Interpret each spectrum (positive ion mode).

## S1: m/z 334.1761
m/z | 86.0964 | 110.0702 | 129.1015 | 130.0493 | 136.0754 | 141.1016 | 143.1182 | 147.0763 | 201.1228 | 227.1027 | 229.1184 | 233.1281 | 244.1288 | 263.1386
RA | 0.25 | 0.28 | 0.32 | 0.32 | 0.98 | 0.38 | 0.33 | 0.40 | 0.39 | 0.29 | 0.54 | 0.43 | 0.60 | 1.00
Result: [M+H]+ of C17H23N3O4; a weak lead is Ala-Pro-Phe, CC(N)C(=O)N1CCCC1C(=O)NC(Cc1ccccc1)C(=O)O or something close to it. A better scan would help confirm this. Observed at 2.8 min.
Candidates for C17H23N3O4 [M+H]+, with the chance of each: Ala-Pro-Phe, CC(N)C(=O)N1CCCC1C(=O)NC(Cc1ccccc1)C(=O)O, p=0.36; other, p=0.64

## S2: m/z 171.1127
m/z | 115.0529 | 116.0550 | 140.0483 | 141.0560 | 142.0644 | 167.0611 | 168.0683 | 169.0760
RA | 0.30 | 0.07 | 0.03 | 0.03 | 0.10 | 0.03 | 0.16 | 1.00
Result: Tentative composition C8H15N2O2+. Much of the strong signal is not assigned to this ion. Observed at 2.9 min.

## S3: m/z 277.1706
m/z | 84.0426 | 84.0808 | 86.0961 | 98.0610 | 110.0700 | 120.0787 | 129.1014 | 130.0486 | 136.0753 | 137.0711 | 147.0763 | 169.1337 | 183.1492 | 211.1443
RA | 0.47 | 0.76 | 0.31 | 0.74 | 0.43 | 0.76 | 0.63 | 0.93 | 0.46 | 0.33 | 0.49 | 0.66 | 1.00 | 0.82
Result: Small ions: 86.0961 C5H12N+, 84.0808 C5H10N+. Commonly read as 86.0961 (leucine or isoleucine immonium), 84.0808 (lysine or pipecolate immonium), though other structures fit. Formula: undetermined. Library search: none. Observed at 3.0 min.

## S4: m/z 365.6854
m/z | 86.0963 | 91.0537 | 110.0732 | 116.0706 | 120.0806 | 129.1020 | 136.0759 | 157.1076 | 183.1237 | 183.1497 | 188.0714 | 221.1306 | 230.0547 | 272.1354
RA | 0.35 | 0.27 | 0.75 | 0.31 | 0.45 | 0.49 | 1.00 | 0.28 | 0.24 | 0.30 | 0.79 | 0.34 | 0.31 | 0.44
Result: Small ions: 116.0706 C5H10NO2+, 86.0963 C5H12N+. Commonly read as 86.0963 (leucine or isoleucine immonium), though other structures fit. Formula: undetermined. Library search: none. Observed at 3.1 min.

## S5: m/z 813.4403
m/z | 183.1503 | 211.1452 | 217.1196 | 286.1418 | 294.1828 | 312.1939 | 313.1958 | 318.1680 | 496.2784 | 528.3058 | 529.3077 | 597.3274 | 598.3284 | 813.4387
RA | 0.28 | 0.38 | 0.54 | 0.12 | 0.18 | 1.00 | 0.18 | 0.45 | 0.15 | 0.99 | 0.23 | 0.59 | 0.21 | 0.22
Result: Assigned ions: 211.1452 C11H19N2O2+, 183.1503 C10H19N2O+. Ion C36H61N8O13+, likely [M+H]+ of C36H60N8O13; structure open. Observed at 3.2 min.

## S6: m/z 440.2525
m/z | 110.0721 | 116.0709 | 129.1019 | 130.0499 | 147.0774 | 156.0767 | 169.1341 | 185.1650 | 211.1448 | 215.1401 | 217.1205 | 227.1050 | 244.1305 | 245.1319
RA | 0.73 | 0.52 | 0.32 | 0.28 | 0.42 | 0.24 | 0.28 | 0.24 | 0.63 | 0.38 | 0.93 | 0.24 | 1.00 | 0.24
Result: Ion C20H34N5O6+, likely [M+H]+ of C20H33N5O6; structure open. A better scan would help confirm this. Observed at 3.2 min.
Candidates for C20H33N5O6 [M+H]+, with the chance of each: CCC(C)C(NC(=O)C1CCCN1C(=O)C1CCCN1C(=O)C(N)CC(N)=O)C(=O)O (in silico), p=0.06; CC(C)CC(NC(=O)C1CCCN1C(=O)C1CCCN1C(=O)C(N)CC(N)=O)C(=O)O (in silico), p=0.04; other, p=0.90

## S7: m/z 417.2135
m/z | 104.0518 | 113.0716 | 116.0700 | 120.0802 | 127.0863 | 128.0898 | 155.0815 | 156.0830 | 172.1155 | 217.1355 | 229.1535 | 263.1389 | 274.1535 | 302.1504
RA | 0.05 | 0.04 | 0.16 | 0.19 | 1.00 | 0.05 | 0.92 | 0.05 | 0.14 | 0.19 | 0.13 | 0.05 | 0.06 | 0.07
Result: Ion C21H29N4O5+, likely [M+H]+ of C21H28N4O5; structure open. Class: Polypeptides. A better scan would help confirm this. Observed at 3.2 min.
Candidates for C21H28N4O5 [M+H]+, with the chance of each: NCC(=O)N1CCCC1C(=O)NC(Cc1ccccc1)C(=O)N1CCCC1C(=O)O (in silico), p=0.17; other, p=0.83

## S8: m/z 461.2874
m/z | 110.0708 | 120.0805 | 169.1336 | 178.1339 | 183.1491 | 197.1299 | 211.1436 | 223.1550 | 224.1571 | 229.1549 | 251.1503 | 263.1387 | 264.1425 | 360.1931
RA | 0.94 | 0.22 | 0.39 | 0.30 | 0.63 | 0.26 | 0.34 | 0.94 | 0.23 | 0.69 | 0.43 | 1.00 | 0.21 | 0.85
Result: Formula: undetermined. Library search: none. Observed at 3.3 min.

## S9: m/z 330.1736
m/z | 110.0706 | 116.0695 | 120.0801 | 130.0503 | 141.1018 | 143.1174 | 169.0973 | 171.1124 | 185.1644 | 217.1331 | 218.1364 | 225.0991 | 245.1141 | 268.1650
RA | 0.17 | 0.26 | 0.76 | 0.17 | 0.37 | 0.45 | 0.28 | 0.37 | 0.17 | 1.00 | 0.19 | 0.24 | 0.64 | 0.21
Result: Small ions: 116.0695 C5H10NO2+. Formula: undetermined. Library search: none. Observed at 3.3 min.

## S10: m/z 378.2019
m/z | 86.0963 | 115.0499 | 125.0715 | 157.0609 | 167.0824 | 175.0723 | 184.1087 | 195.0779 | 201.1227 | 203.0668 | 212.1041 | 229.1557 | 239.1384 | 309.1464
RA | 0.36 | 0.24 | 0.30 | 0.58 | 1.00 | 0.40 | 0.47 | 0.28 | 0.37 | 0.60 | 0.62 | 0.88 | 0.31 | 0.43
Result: Probably not a sample metabolite as such: magnesium adduct ion, MgC18H30N2O5+. Observed at 3.4 min.

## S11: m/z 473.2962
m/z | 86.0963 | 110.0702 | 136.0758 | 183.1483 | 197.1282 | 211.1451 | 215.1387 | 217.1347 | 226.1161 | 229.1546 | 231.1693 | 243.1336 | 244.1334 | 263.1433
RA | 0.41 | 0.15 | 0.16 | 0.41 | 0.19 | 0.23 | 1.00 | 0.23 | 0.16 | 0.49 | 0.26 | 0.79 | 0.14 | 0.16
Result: Peaks explained: 243.1336 C11H19N2O4+, 229.1546 C11H21N2O3+, 215.1387 C10H19N2O3+. Tentative composition C22H41N4O7+. Observed at 3.5 min.

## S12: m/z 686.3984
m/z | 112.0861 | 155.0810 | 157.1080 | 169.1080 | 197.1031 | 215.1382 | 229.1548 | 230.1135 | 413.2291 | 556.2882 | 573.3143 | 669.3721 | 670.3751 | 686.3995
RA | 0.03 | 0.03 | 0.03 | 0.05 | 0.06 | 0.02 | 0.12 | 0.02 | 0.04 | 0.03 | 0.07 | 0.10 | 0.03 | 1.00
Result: Precursor loses NH3 to 669.3721. Fragment formulas: 669.3721 C33H49N8O7+, 169.1080 C7H13N4O+, 157.1080 C6H13N4O+, 155.0810 C7H11N2O2+, 112.0861 C5H10N3+. [M+H]+ of C33H51N9O7; a weak lead is CCC(C)C(NC(=O)C1CCCN1C(=O)C(Cc1ccccc1)NC(=O)C1CCCN1C(=O)CNC(=O)C(N)CCCNC(=N)N)C(=O)O or something close to it. Class: Polypeptides. Observed at 3.5 min.
Candidates for C33H51N9O7 [M+H]+, with the chance of each: CCC(C)C(NC(=O)C1CCCN1C(=O)C(Cc1ccccc1)NC(=O)C1CCCN1C(=O)CNC(=O)C(N)CCCNC(=N)N)C(=O)O, p=0.64; CC(C)CC(NC(=O)C1CCCN1C(=O)C(Cc1ccccc1)NC(=O)C1CCCN1C(=O)CNC(=O)C(N)CCCNC(=N)N)C(=O)O (in silico), p=0.03; other, p=0.33

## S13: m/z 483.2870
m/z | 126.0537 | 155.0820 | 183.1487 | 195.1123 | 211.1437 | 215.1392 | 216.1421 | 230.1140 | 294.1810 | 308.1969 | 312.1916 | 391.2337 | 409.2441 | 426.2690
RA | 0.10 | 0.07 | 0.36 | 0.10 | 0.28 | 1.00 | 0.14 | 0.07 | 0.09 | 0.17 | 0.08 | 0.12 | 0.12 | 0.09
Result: Ranked ion formulas (unconfirmed): C28H39N2O5+ (95% of fragment height). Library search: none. Observed at 3.5 min.

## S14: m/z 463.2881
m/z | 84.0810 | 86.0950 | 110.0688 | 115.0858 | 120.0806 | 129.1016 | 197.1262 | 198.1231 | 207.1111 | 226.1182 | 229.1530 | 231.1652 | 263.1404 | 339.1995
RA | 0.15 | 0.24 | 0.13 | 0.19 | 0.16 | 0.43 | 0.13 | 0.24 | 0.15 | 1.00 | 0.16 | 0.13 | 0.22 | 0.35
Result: Small ions: 115.0858 C5H11N2O+, 86.0950 C5H12N+, 84.0810 C5H10N+. Commonly read as 86.0950 (leucine or isoleucine immonium), 84.0810 (lysine or pipecolate immonium), though other structures fit. Formula: undetermined. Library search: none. Observed at 3.6 min.

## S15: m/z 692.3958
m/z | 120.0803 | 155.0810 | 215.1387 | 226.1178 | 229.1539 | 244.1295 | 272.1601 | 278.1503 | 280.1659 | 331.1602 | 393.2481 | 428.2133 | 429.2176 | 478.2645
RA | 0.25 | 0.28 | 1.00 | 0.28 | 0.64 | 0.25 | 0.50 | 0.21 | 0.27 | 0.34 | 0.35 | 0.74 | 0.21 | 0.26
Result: Ion C33H54N7O9+, likely [M+H]+ of C33H53N7O9; structure open. A better scan would help confirm this. Observed at 3.8 min.

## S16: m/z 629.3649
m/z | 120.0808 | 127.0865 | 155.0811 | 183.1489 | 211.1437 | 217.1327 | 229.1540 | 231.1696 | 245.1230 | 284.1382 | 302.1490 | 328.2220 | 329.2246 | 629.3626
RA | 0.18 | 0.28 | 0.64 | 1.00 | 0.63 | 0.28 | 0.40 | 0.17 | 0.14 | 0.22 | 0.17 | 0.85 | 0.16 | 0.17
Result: [M+H]+ of C32H48N6O7; a weak lead is CCC(C)C(NC(=O)C1CCCN1C(=O)C(Cc1ccccc1)NC(=O)C1CCCN1C(=O)CN)C(=O)NC(C(=O)O)C(C)C or something close to it. Class: Polypeptides. Observed at 3.9 min.
Candidates for C32H48N6O7 [M+H]+, with the chance of each: CCC(C)C(NC(=O)C1CCCN1C(=O)C(Cc1ccccc1)NC(=O)C1CCCN1C(=O)CN)C(=O)NC(C(=O)O)C(C)C, p=0.42; CC(C)CC(NC(=O)C1CCCN1C(=O)C(Cc1ccccc1)NC(=O)C1CCCN1C(=O)CN)C(=O)NC(C(=O)O)C(C)C (in silico), p=0.07; other, p=0.51

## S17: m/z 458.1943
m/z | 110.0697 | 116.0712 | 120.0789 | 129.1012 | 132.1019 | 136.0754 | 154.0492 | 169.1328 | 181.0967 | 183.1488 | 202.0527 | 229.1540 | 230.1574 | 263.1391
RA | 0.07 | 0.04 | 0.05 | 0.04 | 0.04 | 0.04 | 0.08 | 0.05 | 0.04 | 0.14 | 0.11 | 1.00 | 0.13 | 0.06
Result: Fragment formulas: 263.1391 C14H19N2O3+, 229.1540 C11H21N2O3+, 202.0527 C8H12NO3S+, 183.1488 C10H19N2O+, 154.0492 C7H8NO3+, 110.0697 C5H8N3+. Tentative composition C20H32N3O7S+. Observed at 4.0 min.

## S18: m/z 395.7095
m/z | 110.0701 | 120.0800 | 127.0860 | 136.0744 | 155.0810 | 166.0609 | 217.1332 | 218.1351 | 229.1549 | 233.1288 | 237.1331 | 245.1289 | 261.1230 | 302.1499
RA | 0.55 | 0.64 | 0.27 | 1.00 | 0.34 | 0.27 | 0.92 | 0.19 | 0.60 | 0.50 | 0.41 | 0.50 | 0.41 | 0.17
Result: Formula: undetermined. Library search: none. Observed at 4.0 min.

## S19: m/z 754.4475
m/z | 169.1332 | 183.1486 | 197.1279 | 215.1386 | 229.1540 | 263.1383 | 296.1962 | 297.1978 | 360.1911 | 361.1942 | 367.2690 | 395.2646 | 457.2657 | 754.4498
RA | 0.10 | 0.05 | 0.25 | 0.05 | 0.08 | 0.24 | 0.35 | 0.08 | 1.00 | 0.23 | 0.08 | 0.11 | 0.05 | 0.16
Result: Main product ions: 229.1540 C11H21N2O3+, 215.1386 C10H19N2O3+, 197.1279 C10H17N2O2+, 169.1332 C9H17N2O+. Ion C39H60N7O8+, likely [M+H]+ of C39H59N7O8; structure open. Class: Polypeptides. Observed at 4.0 min.
Candidates for C39H59N7O8 [M+H]+, with the chance of each: CC(C)C(N)C(=O)N1CCCC1C(=O)NC(C(=O)NC(C(=O)N1CCCC1C(=O)N1CCCC1C(=O)NC(Cc1ccccc1)C(=O)O)C(C)C)C(C)C (in silico), p=0.12; other, p=0.88

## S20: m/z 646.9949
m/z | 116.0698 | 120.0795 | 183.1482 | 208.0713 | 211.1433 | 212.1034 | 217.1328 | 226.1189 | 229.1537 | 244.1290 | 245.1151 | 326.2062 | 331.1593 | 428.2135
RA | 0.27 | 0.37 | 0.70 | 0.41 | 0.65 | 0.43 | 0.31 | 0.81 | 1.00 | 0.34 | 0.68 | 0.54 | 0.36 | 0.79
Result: Small ions: 116.0698 C5H10NO2+. Formula: undetermined. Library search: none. Observed at 4.0 min.

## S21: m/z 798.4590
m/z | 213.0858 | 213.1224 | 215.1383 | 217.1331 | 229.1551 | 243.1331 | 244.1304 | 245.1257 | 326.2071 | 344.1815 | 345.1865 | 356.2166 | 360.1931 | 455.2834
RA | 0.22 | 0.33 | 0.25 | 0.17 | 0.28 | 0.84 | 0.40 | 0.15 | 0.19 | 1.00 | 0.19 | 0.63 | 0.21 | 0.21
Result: Peaks explained: 229.1551 C11H21N2O3+, 213.1224 C10H17N2O3+. Ion C37H64N7O12+, likely [M+H]+ of C37H63N7O12; structure open. Observed at 4.0 min.

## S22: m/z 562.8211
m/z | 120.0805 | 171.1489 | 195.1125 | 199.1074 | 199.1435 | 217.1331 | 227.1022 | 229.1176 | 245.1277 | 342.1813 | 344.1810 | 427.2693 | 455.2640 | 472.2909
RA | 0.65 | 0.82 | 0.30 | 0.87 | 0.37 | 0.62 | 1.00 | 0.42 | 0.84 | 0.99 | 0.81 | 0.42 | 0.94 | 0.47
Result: Formula: undetermined. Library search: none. Observed at 4.0 min.

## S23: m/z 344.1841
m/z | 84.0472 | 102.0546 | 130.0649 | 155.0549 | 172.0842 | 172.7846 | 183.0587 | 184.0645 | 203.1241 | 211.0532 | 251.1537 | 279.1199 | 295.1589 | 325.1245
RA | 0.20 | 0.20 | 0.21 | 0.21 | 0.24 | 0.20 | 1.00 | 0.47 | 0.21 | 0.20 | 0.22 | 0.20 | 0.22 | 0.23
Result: Small ions: 102.0546 C4H8NO2+. Formula: undetermined. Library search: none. Observed at 4.1 min.

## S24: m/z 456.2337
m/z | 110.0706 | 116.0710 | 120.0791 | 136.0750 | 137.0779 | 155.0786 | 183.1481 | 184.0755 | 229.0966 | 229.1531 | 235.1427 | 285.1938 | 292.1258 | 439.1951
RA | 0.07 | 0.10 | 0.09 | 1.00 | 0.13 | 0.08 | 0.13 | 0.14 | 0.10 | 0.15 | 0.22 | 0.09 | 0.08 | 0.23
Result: Small ions: 116.0710 C5H10NO2+. Ranked ion formulas (unconfirmed): C21H34N3O8+ (92% of fragment height). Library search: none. Observed at 4.2 min.

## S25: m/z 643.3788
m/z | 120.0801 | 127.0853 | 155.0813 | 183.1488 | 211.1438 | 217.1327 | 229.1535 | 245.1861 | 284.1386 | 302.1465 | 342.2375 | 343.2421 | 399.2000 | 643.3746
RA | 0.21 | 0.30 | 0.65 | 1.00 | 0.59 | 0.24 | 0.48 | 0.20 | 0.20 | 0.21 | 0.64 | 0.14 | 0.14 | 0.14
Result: Fragment formulas: 229.1535 C11H21N2O3+, 211.1438 C11H19N2O2+, 183.1488 C10H19N2O+, 155.0813 C7H11N2O2+. [M+H]+ of C33H50N6O7; a weak lead is CCC(C)C(NC(=O)C1CCCN1C(=O)C(Cc1ccccc1)NC(=O)C1CCCN1C(=O)CN)C(=O)NC(CC(C)C)C(=O)O or something close to it. Observed at 4.2 min.
Candidates for C33H50N6O7 [M+H]+, with the chance of each: CCC(C)C(NC(=O)C1CCCN1C(=O)C(Cc1ccccc1)NC(=O)C1CCCN1C(=O)CN)C(=O)NC(CC(C)C)C(=O)O, p=0.10; CCC(C)C(NC(=O)C(NC(=O)C1CCCN1C(=O)C(Cc1ccccc1)NC(=O)C1CCCN1C(=O)CN)C(C)CC)C(=O)O, p=0.08; other, p=0.82

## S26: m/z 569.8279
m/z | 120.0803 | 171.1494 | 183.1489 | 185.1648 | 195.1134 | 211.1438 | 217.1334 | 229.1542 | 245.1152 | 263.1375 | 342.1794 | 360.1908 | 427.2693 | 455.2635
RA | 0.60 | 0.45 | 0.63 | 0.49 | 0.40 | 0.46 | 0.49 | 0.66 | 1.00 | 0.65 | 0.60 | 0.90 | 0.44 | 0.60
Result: Formula: undetermined. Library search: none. Observed at 4.2 min.

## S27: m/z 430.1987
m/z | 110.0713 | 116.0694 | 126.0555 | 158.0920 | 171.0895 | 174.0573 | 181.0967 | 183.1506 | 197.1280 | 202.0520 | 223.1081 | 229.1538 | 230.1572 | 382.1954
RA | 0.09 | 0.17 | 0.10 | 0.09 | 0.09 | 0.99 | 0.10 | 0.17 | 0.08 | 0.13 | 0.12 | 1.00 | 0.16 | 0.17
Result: Precursor loses CH4S to 382.1954. Tentative composition C19H32N3O6S+. Class: Carboxylic acids and derivatives. Observed at 4.2 min.

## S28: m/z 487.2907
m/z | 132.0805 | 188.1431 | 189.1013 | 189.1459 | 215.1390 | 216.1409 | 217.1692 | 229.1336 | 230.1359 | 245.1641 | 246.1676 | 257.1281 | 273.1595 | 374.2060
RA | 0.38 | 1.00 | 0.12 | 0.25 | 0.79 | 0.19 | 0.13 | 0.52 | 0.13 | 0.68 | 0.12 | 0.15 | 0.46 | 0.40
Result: Assigned ions: 245.1641 C15H21N2O+, 229.1336 C14H17N2O+, 215.1390 C10H19N2O3+, 188.1431 C13H18N+. Ion C26H39N4O5+, likely [M+H]+ of C26H38N4O5; structure open. Observed at 4.3 min.

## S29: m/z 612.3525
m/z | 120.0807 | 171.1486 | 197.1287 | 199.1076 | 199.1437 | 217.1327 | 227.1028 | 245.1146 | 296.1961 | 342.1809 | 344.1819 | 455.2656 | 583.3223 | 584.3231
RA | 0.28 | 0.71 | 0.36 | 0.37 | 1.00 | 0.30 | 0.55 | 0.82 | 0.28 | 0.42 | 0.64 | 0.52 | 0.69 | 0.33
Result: Formula: undetermined. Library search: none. Observed at 4.3 min.

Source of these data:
Source given for the study: environmental samples
Acquired on: maXis
Preparation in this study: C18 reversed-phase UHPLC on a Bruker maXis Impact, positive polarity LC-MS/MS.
Material: bacterial isolate
Setting: cave
Dataset: Cave Bacteria Metabolic Profiling
